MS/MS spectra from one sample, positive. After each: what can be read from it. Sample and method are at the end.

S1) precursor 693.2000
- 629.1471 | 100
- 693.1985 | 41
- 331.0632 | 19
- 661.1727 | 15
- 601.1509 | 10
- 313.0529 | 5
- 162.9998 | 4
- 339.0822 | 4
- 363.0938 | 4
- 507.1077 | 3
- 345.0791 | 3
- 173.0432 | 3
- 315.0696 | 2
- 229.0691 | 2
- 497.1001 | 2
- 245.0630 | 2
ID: Ion C30H38NaO17+, likely [M+Na]+ of C30H38O17; structure open. Class: Organooxygen compounds. RT = 314 s.
Assigned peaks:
  693.1985 C30H38NaO17+ precursor
  661.1727 C29H34NaO16+ loss of CH4O
  331.0632 C11H16NaO10+
  313.0529 C11H14NaO9+
  162.9998 C6H4NaO4+

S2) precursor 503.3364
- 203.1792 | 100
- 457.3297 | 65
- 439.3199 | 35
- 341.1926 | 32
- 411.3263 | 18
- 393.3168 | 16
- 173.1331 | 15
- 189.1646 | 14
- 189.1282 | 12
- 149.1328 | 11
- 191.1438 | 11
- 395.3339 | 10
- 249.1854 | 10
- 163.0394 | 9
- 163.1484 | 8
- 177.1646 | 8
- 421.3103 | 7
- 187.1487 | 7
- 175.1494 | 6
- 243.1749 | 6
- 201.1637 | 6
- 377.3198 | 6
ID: [M+H]+ of C30H46O6; probably Medicagenic acid, CC1(C)CCC2(C(=O)O)CCC3(C)C(=CCC4C5(C)CC(O)C(O)C(C)(C(=O)O)C5CCC43C)C2C1 or a near isomer. RT = 335 s.
Structure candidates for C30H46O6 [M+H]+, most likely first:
  Medicagenic acid, CC1(C)CCC2(C(=O)O)CCC3(C)C(=CCC4C5(C)CC(O)C(O)C(C)(C(=O)O)C5CCC43C)C2C1, p=42%
  none of these, p=58%
Assigned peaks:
  439.3199 C29H43O3+ loss of CH2O2 + H2O
  421.3103 C29H41O2+ loss of CH6O4
  411.3263 C28H43O2+ loss of C2H4O4
  377.3198 C28H41+
  249.1854 C16H25O2+
  243.1749 C17H23O+
  203.1792 C15H23+
  201.1637 C15H21+
  191.1438 C13H19O+
  189.1646 C14H21+
  189.1282 C13H17O+
  187.1487 C14H19+
  177.1646 C13H21+
  173.1331 C13H17+
  163.1484 C12H19+
  163.0394 C9H7O3+
  149.1328 C11H17+

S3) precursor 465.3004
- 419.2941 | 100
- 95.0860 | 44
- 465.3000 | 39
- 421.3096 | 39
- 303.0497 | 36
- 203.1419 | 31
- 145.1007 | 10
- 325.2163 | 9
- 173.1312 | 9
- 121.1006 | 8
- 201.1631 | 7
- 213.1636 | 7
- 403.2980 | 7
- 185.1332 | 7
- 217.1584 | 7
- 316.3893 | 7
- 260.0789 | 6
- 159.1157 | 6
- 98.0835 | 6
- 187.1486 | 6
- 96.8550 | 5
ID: Tentative composition C30H41O4+. May be an in-source fragment. RT = 321 s.
Assigned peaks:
  465.3000 C30H41O4+ precursor
  421.3096 C29H41O2+ loss of CO2
  419.2941 C29H39O2+ loss of CH2O2
  325.2163 C22H29O2+
  217.1584 C15H21O+
  213.1636 C16H21+
  201.1631 C15H21+
  187.1486 C14H19+
  185.1332 C14H17+
  145.1007 C11H13+
  121.1006 C9H13+
  95.0860 C7H11+

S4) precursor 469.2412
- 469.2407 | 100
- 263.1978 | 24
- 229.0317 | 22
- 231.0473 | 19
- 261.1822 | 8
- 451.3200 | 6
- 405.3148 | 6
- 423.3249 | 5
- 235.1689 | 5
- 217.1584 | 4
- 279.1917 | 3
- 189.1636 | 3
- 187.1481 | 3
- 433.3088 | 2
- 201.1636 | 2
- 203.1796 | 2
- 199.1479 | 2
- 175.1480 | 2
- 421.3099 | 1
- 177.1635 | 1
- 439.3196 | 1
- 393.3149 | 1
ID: Ion C22H38NaO9+, likely [M+Na]+ of C22H38O9; structure open. This scan alone may not settle the call. RT = 315 s.
Assigned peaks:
  469.2407 C22H38NaO9+ precursor
  263.1978 C15H28NaO2+
  261.1822 C15H26NaO2+
  235.1689 C15H23O2+
  231.0473 C7H12NaO7+
  229.0317 C7H10NaO7+
  217.1584 C15H21O+
  203.1796 C15H23+
  201.1636 C15H21+
  199.1479 C15H19+
  189.1636 C14H21+
  187.1481 C14H19+
  177.1635 C13H21+
  175.1480 C13H19+

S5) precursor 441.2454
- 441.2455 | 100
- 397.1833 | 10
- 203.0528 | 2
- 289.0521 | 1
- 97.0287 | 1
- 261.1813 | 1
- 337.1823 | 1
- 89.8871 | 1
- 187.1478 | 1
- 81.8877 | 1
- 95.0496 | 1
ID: Ion C21H38NaO8+, likely [M+Na]+ of C21H38O8; structure open. RT = 313 s.
Assigned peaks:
  441.2455 C21H38NaO8+ precursor
  397.1833 C18H30NaO8+ loss of C3H8
  203.0528 C6H12NaO6+
  187.1478 C14H19+
  97.0287 C5H5O2+
  95.0496 C6H7O+

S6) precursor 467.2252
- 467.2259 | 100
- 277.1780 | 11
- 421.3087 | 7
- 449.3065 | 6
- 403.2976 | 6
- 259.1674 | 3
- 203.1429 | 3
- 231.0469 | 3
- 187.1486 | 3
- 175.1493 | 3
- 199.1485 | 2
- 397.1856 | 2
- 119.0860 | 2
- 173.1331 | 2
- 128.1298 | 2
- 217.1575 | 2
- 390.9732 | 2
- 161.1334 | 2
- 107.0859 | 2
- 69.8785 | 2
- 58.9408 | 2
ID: Fragments with one fitting formula: 119.0860 C9H11+, 107.0859 C8H11+. No formula scored well. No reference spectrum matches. RT = 314 s

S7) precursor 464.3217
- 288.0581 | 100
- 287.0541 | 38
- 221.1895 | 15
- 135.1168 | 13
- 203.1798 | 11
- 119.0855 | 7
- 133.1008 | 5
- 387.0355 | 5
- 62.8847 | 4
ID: Ion formula C23H46NO8+; adduct and structure open. This scan alone may not settle the call. Much of the strong signal is not assigned to this ion. RT = 293 s

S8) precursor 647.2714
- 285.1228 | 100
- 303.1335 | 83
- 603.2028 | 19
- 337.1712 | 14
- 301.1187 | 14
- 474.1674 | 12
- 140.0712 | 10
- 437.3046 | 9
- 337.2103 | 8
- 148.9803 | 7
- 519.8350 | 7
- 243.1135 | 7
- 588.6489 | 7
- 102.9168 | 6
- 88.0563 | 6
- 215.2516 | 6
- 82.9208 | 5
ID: Tentative composition C33H43O13+. This scan alone may not settle the call. Much of the strong signal is not assigned to this ion. RT = 321 s

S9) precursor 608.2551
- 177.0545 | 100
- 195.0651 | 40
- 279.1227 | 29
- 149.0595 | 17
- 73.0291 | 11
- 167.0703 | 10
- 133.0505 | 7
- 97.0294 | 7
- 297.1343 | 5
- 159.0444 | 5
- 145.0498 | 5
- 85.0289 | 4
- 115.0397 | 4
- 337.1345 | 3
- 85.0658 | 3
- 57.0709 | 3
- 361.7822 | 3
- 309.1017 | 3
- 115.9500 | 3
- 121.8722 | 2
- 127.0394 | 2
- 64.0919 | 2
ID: Tentative composition C26H42NO15+. RT = 291 s.
Assigned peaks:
  297.1343 C15H21O6+
  279.1227 C15H19O5+
  195.0651 C10H11O4+
  177.0545 C10H9O3+
  167.0703 C9H11O3+
  159.0444 C10H7O2+
  149.0595 C9H9O2+
  145.0498 C6H9O4+
  133.0505 C5H9O4+
  115.0397 C5H7O3+
  97.0294 C5H5O2+
  85.0289 C4H5O2+
  73.0291 C3H5O2+

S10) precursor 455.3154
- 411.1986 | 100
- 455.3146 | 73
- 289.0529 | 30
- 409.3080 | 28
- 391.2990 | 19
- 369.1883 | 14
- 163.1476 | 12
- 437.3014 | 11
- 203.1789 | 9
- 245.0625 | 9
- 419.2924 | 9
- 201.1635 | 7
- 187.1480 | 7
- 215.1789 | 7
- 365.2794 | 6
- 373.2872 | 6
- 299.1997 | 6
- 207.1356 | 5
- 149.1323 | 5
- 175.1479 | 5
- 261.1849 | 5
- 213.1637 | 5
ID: Ion formula C29H43O4+; adduct and structure open. This scan alone may not settle the call. RT = 336 s

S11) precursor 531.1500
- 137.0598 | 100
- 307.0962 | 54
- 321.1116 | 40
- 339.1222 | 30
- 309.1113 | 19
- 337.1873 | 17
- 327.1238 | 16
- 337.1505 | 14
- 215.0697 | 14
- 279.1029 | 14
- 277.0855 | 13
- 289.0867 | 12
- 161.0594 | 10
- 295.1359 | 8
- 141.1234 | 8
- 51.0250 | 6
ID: Ion C26H27O12+, likely [M+H]+ of C26H26O12; structure open. This scan alone may not settle the call. RT = 338 s.
Assigned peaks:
  339.1222 C20H19O5+
  327.1238 C19H19O5+
  321.1116 C20H17O4+
  309.1113 C19H17O4+
  307.0962 C19H15O4+
  289.0867 C19H13O3+
  277.0855 C18H13O3+
  215.0697 C13H11O3+
  161.0594 C10H9O2+
  137.0598 C8H9O2+

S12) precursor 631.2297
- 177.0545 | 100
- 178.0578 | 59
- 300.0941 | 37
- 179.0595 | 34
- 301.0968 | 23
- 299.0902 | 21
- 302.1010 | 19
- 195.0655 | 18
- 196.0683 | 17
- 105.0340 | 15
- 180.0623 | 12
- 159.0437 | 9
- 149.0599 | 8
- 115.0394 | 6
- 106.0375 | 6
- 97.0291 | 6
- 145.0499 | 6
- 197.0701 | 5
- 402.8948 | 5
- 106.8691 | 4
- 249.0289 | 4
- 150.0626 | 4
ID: Fragments with one fitting formula: 145.0499 C6H9O4+, 115.0394 C5H7O3+. No formula scored well. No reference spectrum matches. RT = 296 s

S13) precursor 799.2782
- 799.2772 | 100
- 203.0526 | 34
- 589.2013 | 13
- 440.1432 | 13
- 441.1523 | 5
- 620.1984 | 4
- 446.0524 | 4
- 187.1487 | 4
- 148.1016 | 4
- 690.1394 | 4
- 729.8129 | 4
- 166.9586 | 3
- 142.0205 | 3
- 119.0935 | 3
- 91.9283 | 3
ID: Ion C38H48NaO17+, likely [M+Na]+ of C38H48O17; structure open. This scan alone may not settle the call. RT = 302 s.
Assigned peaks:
  799.2772 C38H48NaO17+ precursor
  441.1523 C22H26NaO8+
  440.1432 C22H25NaO8+•
  203.0526 C6H12NaO6+
  187.1487 C14H19+
  166.9586 C4NaO6+

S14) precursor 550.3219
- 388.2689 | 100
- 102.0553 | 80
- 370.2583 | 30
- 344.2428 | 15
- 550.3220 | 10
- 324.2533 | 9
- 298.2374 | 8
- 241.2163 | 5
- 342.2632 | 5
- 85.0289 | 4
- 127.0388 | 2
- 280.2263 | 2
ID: Ion C26H48NO11+, likely [M+H]+ of C26H47NO11; structure open. RT = 312 s.
Assigned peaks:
  550.3220 C26H48NO11+ precursor
  388.2689 C20H38NO6+
  370.2583 C20H36NO5+
  344.2428 C18H34NO5+
  342.2632 C19H36NO4+
  324.2533 C19H34NO3+
  298.2374 C17H32NO3+
  241.2163 C15H29O2+
  102.0553 C4H8NO2+

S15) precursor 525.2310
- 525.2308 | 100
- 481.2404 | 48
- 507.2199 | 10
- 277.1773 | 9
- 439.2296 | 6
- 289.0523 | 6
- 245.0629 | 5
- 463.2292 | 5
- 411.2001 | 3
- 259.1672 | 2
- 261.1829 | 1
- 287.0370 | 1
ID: Ion C24H38NaO11+, likely [M+Na]+ of C24H38O11; structure open. RT = 327 s.
Assigned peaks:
  525.2308 C24H38NaO11+ precursor
  507.2199 C24H36NaO10+ loss of H2O
  481.2404 C23H38NaO9+ loss of CO2
  463.2292 C23H36NaO8+ loss of CH2O3
  439.2296 C21H36NaO8+ loss of C3H2O3
  411.2001 C19H32NaO8+
  289.0523 C9H14NaO9+
  277.1773 C15H26NaO3+
  259.1672 C15H24NaO2+
  245.0629 C8H14NaO7+

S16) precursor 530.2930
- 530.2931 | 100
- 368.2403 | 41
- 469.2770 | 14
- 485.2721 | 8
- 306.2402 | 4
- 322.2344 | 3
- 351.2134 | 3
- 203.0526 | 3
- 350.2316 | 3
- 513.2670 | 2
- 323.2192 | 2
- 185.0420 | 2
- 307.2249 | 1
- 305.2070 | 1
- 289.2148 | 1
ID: Tentative composition C24H45NNaO10+. RT = 304 s.
Structure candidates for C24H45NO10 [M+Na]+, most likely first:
  Broussonetine B, O=C(CCCCO)CCCCCCCCC1NC(CO)C(O)C1OC1OC(CO)C(O)C(O)C1O, p=13%
  Broussonetine A, O=C(CCCO)CCCCCCCCCC1NC(CO)C(O)C1OC1OC(CO)C(O)C(O)C1O, p=10%
  none of these, p=77%
Assigned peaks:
  530.2931 C24H45NNaO10+ precursor
  513.2670 C24H42NaO10+ loss of NH3
  485.2721 C23H42NaO9+ loss of CH3NO
  469.2770 C23H42NaO8+ loss of CH3NO2
  368.2403 C18H35NNaO5+
  351.2134 C18H32NaO5+
  323.2192 C17H32NaO4+
  322.2344 C17H33NNaO3+
  306.2402 C17H33NNaO2+
  203.0526 C6H12NaO6+
  185.0420 C6H10NaO5+

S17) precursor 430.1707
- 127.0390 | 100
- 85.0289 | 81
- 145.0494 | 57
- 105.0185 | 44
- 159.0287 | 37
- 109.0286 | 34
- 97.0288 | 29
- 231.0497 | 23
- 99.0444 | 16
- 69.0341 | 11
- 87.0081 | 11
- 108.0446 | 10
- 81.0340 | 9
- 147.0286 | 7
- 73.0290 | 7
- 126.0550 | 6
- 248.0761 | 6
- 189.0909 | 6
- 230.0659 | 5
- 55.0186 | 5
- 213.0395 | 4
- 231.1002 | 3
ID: [M+NH4]+ of C19H24O10; a weak lead is C=CCc1ccc(OC2OC(COC(=O)CC(=O)O)C(O)C(O)C2O)c(OC)c1 or something close to it. RT = 328 s.
Structure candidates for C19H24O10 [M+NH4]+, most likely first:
  C=CCc1ccc(OC2OC(COC(=O)CC(=O)O)C(O)C(O)C2O)c(OC)c1, p=26%
  none of these, p=74%
Assigned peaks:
  248.0761 C9H14NO7+
  231.0497 C9H11O7+
  230.0659 C9H12NO6+
  189.0909 C12H13O2+
  159.0287 C6H7O5+
  147.0286 C5H7O5+
  145.0494 C6H9O4+
  127.0390 C6H7O3+
  109.0286 C6H5O2+
  105.0185 C3H5O4+
  99.0444 C5H7O2+
  97.0288 C5H5O2+
  87.0081 C3H3O3+
  85.0289 C4H5O2+
  81.0340 C5H5O+
  73.0290 C3H5O2+
  69.0341 C4H5O+
  55.0186 C3H3O+

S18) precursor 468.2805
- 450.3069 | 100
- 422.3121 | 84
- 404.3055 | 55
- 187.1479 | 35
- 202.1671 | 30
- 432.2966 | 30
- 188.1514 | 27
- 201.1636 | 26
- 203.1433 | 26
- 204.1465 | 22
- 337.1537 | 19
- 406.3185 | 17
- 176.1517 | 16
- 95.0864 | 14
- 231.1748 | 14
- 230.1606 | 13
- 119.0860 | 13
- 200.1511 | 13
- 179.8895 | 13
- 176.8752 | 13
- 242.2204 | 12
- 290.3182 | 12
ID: Tentative composition C21H42NO10+. Another ion of the same compound would help confirm this. Much of the strong signal is not assigned to this ion. RT = 303 s

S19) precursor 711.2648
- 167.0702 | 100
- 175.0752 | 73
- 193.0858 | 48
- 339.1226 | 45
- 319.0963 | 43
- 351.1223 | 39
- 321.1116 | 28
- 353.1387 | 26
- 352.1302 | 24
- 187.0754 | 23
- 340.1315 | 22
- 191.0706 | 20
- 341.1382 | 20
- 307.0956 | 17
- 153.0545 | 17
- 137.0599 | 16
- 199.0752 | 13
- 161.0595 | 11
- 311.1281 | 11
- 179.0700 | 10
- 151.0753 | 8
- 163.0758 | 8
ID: Tentative composition C37H43O14+. RT = 294 s.
Assigned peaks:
  353.1387 C21H21O5+
  352.1302 C21H20O5+•
  351.1223 C21H19O5+
  341.1382 C20H21O5+
  340.1315 C20H20O5+•
  339.1226 C20H19O5+
  321.1116 C20H17O4+
  319.0963 C20H15O4+
  311.1281 C19H19O4+
  307.0956 C19H15O4+
  199.0752 C13H11O2+
  193.0858 C11H13O3+
  191.0706 C11H11O3+
  187.0754 C12H11O2+
  179.0700 C10H11O3+
  175.0752 C11H11O2+
  167.0702 C9H11O3+
  163.0758 C10H11O2+
  161.0595 C10H9O2+
  153.0545 C8H9O3+
  151.0753 C9H11O2+
  137.0599 C8H9O2+

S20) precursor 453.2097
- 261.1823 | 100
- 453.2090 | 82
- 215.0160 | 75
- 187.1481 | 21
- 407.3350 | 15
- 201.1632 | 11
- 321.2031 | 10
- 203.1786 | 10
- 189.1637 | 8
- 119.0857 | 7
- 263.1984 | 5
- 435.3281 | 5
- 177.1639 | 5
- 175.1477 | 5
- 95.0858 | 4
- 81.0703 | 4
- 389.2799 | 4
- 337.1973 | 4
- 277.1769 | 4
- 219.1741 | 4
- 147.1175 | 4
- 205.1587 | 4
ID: Tentative composition C21H34NaO9+. RT = 342 s.
Assigned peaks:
  453.2090 C21H34NaO9+ precursor
  321.2031 C17H30NaO4+
  263.1984 C15H28NaO2+
  261.1823 C15H26NaO2+
  215.0160 C6H8NaO7+
  203.1786 C15H23+
  201.1632 C15H21+
  189.1637 C14H21+
  187.1481 C14H19+
  177.1639 C13H21+
  175.1477 C13H19+
  119.0857 C9H11+
  95.0858 C7H11+
  81.0703 C6H9+

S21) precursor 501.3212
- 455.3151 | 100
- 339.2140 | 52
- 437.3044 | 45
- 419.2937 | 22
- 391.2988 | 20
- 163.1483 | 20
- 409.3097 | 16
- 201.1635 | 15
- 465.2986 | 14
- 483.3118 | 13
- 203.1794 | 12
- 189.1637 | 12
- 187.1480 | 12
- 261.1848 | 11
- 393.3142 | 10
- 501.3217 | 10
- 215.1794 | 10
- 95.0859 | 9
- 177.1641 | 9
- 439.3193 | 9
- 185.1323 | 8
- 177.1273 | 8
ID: Ion C30H45O6+, likely [M+H]+ of C30H44O6; structure open. RT = 333 s.
Assigned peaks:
  501.3217 C30H45O6+ precursor
  483.3118 C30H43O5+ loss of H2O
  455.3151 C29H43O4+ loss of CH2O2
  437.3044 C29H41O3+ loss of CH2O2 + H2O
  419.2937 C29H39O2+ loss of CH6O4
  409.3097 C28H41O2+ loss of C2H4O4
  393.3142 C28H41O+
  391.2988 C28H39O+
  261.1848 C17H25O2+
  215.1794 C16H23+
  203.1794 C15H23+
  201.1635 C15H21+
  189.1637 C14H21+
  187.1480 C14H19+
  185.1323 C14H17+
  177.1641 C13H21+
  177.1273 C12H17O+
  163.1483 C12H19+
  95.0859 C7H11+

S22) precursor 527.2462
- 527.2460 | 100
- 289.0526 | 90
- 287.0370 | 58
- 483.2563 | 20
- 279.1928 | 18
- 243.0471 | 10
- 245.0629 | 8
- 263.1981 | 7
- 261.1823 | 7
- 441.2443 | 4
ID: Ion C24H40NaO11+, likely [M+Na]+ of C24H40O11; structure open. RT = 308 s.
Assigned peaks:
  527.2460 C24H40NaO11+ precursor
  483.2563 C23H40NaO9+ loss of CO2
  289.0526 C9H14NaO9+
  287.0370 C9H12NaO9+
  279.1928 C15H28NaO3+
  263.1981 C15H28NaO2+
  261.1823 C15H26NaO2+
  245.0629 C8H14NaO7+
  243.0471 C8H12NaO7+

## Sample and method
Organism: Rotheca myricoides
Acquired on: Orbitrap Fusion
Material: stem
Setting: botanical garden, adult live plants
Study: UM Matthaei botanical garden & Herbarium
